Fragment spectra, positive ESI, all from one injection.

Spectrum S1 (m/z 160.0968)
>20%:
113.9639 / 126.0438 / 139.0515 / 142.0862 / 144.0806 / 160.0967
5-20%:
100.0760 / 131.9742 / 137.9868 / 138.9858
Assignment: Precursor loses H2O to 142.0862, C2H4O2 to 100.0760. Ion formula probably C7H14NO3+. Some main peaks are unassigned, so the spectrum may be mixed. Retention 1.4 min.

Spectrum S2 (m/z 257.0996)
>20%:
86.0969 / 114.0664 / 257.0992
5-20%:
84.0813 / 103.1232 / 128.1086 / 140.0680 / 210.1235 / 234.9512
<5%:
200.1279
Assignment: Fragments with one fitting formula: 103.1232 C5H15N2+, 86.0969 C5H12N+, 84.0813 C5H10N+. Often a marker: 86.0969 (leucine or isoleucine immonium); isomers are possible. Formula: undetermined. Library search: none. Retention 1.4 min.

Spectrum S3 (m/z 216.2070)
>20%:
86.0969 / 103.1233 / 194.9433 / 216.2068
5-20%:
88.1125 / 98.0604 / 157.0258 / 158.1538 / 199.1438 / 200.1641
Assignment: Ion formula probably C11H26N3O+. Retention 1.4 min.

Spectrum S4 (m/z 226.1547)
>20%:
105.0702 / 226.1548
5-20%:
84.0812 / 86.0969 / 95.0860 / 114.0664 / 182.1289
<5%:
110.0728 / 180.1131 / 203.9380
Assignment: Precursor loses C2H6O to 180.1131. Ion formula probably C11H20N3O2+. Retention 1.4 min.

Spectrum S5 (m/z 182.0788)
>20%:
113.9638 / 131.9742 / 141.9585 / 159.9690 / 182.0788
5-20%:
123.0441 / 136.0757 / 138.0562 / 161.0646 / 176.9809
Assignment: Formula: undetermined. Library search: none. Retention 1.4 min.

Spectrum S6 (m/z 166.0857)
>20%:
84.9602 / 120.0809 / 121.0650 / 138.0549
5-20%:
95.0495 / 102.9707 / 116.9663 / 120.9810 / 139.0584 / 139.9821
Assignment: Precursor loses C2H4 to 138.0549, CH3NO to 121.0650, CH2O2 to 120.0809. [M+H]+ of C9H11NO2; best candidate, uncertain: Phenylalanine, NC(Cc1ccccc1)C(=O)O. Retention 1.4 min.
Chance of each structure for C9H11NO2 [M+H]+: Phenylalanine, NC(Cc1ccccc1)C(=O)O (0.69); 2-amino-2-cyclohepta-2,4,6-trien-1-ylacetic acid, NC(C(=O)O)C1C=CC=CC=C1 (0.04); something else (0.27)

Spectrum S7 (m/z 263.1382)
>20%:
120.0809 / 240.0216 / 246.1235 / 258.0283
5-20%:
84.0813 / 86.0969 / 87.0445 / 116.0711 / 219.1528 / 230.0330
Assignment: Ion C14H19N2O3+, likely [M+H]+ of C14H18N2O3; structure open. Likely class: Carboxylic acids and derivatives. Retention 1.4 min.

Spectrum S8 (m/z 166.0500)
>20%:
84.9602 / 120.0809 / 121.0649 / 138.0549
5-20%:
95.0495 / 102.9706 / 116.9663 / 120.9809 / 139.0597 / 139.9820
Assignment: Precursor loses CO to 138.0549. Ion formula probably C8H8NO3+. This scan alone may not settle the call. Some main peaks are unassigned, so the spectrum may be mixed. Retention 1.4 min.

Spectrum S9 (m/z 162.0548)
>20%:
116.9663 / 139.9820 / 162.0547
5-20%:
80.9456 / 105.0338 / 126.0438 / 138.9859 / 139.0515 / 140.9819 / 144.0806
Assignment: Ion formula C9H8NO2+; adduct and structure open. Possibly formed in the source. Some main peaks are unassigned, so the spectrum may be mixed. Retention 1.4 min.

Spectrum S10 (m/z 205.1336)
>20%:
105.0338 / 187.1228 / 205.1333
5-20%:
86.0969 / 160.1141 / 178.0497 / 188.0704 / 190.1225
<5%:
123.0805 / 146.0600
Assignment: Precursor loses H2O to 187.1228, C3H9N to 146.0600. Ion formula probably C12H17N2O+. This scan alone may not settle the call. Retention 1.4 min.

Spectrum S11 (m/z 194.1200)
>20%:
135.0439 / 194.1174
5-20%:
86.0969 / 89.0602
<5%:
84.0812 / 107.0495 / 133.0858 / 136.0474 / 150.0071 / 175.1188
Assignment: Ion C11H16NO2+, likely [M+H]+ of C11H15NO2; structure open. Retention 1.5 min.

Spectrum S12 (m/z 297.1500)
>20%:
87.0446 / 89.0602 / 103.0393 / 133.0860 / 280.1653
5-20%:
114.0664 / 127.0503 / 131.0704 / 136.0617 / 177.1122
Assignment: Likely magnesium adduct ion: MgC10H24N3O4Na+. Retention 1.5 min.

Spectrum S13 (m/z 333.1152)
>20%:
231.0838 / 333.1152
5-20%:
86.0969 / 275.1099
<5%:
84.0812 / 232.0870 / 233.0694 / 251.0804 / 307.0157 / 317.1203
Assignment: Reads as metal adduct ion. Retention 1.5 min.

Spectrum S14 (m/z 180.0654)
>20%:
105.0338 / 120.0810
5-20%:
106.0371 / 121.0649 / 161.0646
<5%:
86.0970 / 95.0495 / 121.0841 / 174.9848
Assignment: Precursor loses C2H5NO2 to 105.0338. Likely Hippuric acid, O=C(O)CNC(=O)c1ccccc1 (C9H9NO3, [M+H]+). Retention 1.5 min.
Chance of each structure for C9H9NO3 [M+H]+: Hippuric acid, O=C(O)CNC(=O)c1ccccc1 (0.88); something else (0.12)

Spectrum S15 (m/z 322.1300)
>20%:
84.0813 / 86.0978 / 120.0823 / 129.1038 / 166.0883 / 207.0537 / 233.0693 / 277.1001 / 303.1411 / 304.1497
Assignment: Fragments with one fitting formula: 84.0813 C5H10N+. Often a marker: 84.0813 (lysine or pipecolate immonium); isomers are possible. Formula: undetermined. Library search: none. Retention 1.5 min.

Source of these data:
Species: Homo sapiens
Instrument: Q Exactive
Preparation in this study: Dry skin swabs extracted and analysed by LC-MS on a Q Exactive; injection and extraction blanks included.
Run details: clinical group: post rupture; material: skin swab, left hip (dry swab); time: 16 days since placement
Dataset: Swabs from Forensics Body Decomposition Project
